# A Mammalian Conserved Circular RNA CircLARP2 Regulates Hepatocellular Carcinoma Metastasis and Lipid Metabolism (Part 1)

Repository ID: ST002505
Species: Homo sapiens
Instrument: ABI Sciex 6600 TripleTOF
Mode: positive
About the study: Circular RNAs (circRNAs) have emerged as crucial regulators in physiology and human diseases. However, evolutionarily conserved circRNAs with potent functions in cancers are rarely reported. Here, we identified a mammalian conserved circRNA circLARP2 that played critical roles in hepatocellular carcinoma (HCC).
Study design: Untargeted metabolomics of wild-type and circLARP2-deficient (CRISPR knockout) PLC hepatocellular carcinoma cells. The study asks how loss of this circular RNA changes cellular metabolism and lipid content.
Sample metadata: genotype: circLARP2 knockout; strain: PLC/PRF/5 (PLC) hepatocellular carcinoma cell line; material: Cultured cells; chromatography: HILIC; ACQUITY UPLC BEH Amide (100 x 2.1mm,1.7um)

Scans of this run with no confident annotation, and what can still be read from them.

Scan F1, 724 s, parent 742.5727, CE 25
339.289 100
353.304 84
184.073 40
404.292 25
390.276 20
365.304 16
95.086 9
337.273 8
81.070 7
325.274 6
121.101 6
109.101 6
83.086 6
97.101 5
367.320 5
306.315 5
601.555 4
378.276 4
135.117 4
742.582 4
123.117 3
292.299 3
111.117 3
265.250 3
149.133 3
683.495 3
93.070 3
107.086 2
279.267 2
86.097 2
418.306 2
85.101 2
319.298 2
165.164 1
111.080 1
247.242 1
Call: Best ion formula, uncertain: C42H81NO7P+.
Peaks:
- 81.070 = C6H9+
- 83.086 = C6H11+
- 95.086 = C7H11+
- 97.101 = C7H13+
- 109.101 = C8H13+
- 121.101 = C9H13+
- 135.117 = C10H15+
- 184.073 = C5H15NO4P+
- 306.315 = C21H40N+
- 325.274 = C20H37O3+
- 337.273 = C21H37O3+
- 339.289 = C21H39O3+
- 353.304 = C22H41O3+
- 365.304 = C23H41O3+
- 367.320 = C23H43O3+
- 378.276 = C19H41NO4P+
- 390.276 = C20H41NO4P+
- 404.292 = C21H43NO4P+
- 601.555 = C40H73O3+
- 742.582 = C42H81NO7P+ (precursor)

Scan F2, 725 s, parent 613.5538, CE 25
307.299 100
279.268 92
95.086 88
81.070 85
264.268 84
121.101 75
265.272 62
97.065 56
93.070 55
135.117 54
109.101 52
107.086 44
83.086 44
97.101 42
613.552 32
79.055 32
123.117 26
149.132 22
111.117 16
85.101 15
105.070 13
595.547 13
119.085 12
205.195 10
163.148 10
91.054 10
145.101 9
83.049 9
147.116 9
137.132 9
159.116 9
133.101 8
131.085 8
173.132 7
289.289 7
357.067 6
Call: Best ion formula, uncertain: C41H73O3+.
Peaks:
- 79.055 = C6H7+
- 81.070 = C6H9+
- 83.049 = C5H7O+
- 83.086 = C6H11+
- 85.101 = C6H13+
- 91.054 = C7H7+
- 93.070 = C7H9+
- 95.086 = C7H11+
- 97.065 = C6H9O+
- 97.101 = C7H13+
- 105.070 = C8H9+
- 107.086 = C8H11+
- 109.101 = C8H13+
- 111.117 = C8H15+
- 119.085 = C9H11+
- 121.101 = C9H13+
- 123.117 = C9H15+
- 131.085 = C10H11+
- 133.101 = C10H13+
- 135.117 = C10H15+
- 137.132 = C10H17+
- 145.101 = C11H13+
- 147.116 = C11H15+
- 149.132 = C11H17+
- 159.116 = C12H15+
- 163.148 = C12H19+
- 173.132 = C13H17+
- 205.195 = C15H25+
- 279.268 = C19H35O+
- 289.289 = C21H37+
- 307.299 = C21H39O+
- 595.547 = C41H71O2+ (H2O lost)
- 613.552 = C41H73O3+ (precursor)

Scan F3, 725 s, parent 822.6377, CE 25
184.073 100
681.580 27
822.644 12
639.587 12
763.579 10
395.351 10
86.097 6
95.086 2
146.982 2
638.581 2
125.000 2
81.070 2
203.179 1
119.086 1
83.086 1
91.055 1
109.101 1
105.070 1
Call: A weak lead: PC O-40:5, C48H88NO7P, [M+H]+. The spectrum may be mixed.
Peaks:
- 86.097 = C5H12N+
- 184.073 = C5H15NO4P+
- 395.351 = C25H47O3+
- 639.587 = C47H75+
- 822.644 = C48H89NO7P+ (precursor)

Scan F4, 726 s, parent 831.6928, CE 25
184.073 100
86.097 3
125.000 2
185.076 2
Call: Best ion formula, uncertain: C47H96N2O7P+. This ion alone may not settle the call.
Peaks:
- 184.073 = C5H15NO4P+

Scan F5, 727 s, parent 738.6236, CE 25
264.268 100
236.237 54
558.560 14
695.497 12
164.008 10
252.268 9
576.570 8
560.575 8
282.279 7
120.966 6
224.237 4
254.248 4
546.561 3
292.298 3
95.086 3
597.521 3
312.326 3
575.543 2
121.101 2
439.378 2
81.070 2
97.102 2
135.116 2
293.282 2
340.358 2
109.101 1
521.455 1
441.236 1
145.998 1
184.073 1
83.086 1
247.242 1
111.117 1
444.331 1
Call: Likely formula C44H85NO8 ([M+H-H2O]+, ion C44H84NO7+). Class: Sphingolipids.
Peaks:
- 224.237 = C15H30N+
- 236.237 = C16H30N+
- 252.268 = C17H34N+
- 254.248 = C16H32NO+
- 264.268 = C18H34N+
- 282.279 = C18H36NO+
- 558.560 = C38H72NO+
- 560.575 = C38H74NO+

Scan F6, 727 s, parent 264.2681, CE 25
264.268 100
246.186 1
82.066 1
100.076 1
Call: Best ion formula, uncertain: C18H34N+. Possibly formed in the source.

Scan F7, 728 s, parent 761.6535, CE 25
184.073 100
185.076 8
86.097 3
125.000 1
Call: Likely formula C43H89N2O6P ([M+H]+, ion C43H90N2O6P+). The spectrum may be mixed.
Peaks:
- 184.073 = C5H15NO4P+

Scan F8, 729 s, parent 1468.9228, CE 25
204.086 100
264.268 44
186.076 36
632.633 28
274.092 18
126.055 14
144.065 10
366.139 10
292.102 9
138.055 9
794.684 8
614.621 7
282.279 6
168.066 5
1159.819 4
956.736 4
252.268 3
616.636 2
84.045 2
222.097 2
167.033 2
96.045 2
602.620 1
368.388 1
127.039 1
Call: [M+H]+ of C73H133N3O26; a weak lead is GM2 d18:1/24:0, CCCCCCCCCCCCCC=CC(O)C(COC1OC(CO)C(OC2OC(CO)C(OC3OC(CO)C(O)C(O)C3NC(C)=O)C(OC3(C(=O)O)CC(O)C(NC(C)=O)C(C(O)C(O)CO)O3)C2O)C(O)C1O)NC(=O)CCCCCCCCCCCCCCCCCCCCCCC or something close to it. Class: Sphingolipids.
Structure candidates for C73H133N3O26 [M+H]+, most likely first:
- GM2 d18:1/24:0, CCCCCCCCCCCCCC=CC(O)C(COC1OC(CO)C(OC2OC(CO)C(OC3OC(CO)C(O)C(O)C3NC(C)=O)C(OC3(C(=O)O)CC(O)C(NC(C)=O)C(C(O)C(O)CO)O3)C2O)C(O)C1O)NC(=O)CCCCCCCCCCCCCCCCCCCCCCC, p=37%
- something else, p=63%
Peaks:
- 126.055 = C6H8NO2+
- 138.055 = C7H8NO2+
- 144.065 = C6H10NO3+
- 168.066 = C8H10NO3+
- 186.076 = C8H12NO4+
- 204.086 = C8H14NO5+
- 264.268 = C18H34N+
- 274.092 = C11H16NO7+
- 282.279 = C18H36NO+
- 366.139 = C14H24NO10+
